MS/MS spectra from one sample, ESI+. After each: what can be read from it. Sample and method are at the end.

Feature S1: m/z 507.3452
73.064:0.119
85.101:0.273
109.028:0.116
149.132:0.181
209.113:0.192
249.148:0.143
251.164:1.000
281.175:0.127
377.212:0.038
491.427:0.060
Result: Tentative formulas, best first: C28H47N2O6+, score 0.25. Low-mass fragments fit 149.132 C11H17+, 85.101 C6H13+. Eluted at 10.9 min.

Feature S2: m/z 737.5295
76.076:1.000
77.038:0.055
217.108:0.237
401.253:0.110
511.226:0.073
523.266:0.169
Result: Low-mass fragments fit 77.038 C6H5+, 76.076 C3H10NO+. Eluted at 11.5 min.

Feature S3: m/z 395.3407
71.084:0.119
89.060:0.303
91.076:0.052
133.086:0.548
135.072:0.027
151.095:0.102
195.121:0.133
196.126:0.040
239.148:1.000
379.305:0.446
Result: Low-mass fragments fit 91.076 C4H11O2+, 89.060 C4H9O2+. Eluted at 11.9 min.

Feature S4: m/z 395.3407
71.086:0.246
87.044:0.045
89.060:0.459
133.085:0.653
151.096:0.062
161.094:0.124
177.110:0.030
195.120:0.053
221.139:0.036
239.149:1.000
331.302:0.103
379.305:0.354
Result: Low-mass fragments fit 89.060 C4H9O2+, 71.086 C5H11+. Eluted at 12.5 min.

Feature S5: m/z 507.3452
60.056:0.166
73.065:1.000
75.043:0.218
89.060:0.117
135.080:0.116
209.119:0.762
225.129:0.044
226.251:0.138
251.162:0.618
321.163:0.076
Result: Low-mass fragments fit 89.060 C4H9O2+, 75.043 C3H7O2+, 73.065 C4H9O+. Eluted at 12.8 min.

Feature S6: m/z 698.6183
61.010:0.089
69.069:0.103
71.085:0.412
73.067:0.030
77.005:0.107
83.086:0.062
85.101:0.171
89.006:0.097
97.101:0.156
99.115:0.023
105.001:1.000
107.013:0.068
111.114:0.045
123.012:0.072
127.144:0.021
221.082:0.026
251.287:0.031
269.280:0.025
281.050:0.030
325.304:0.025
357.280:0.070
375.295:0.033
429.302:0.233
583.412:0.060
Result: Low-mass fragments fit 97.101 C7H13+, 85.101 C6H13+, 83.086 C6H11+, 71.085 C5H11+, 69.069 C5H9+. Eluted at 12.8 min.

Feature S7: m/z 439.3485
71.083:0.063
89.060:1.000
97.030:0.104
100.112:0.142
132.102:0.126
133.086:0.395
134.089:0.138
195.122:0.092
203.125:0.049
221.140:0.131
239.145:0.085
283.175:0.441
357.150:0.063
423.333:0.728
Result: Low-mass fragments fit 132.102 C6H14NO2+, 100.112 C6H14N+, 89.060 C4H9O2+. Eluted at 13.5 min.

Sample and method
Instrument: 6560 Q-TOF LC/MS
Study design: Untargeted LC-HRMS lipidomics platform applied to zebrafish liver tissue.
Preparation in this study: Lipid extraction of zebrafish liver; LC-MS/MS on an Agilent 6560 ion mobility Q-TOF, MS2 acquisition of pooled QC samples.
Run type: pooled QC
Data set: Lipidomics of zebrafish liver tissues
